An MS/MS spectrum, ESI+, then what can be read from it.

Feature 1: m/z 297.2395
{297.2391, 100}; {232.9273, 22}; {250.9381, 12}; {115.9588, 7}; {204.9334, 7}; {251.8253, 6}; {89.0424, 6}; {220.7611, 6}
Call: Likely inorganic or metal-containing ion. This scan alone may not settle the call. Confidence 0.78. Observed at 430 s.

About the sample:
Organism: Homo sapiens
Mass spectrometer: Q Exactive
Material: saliva
Extract: 80% methanol
Time: 16:00 h
Project: SEED - Saliva Dataset
Accession: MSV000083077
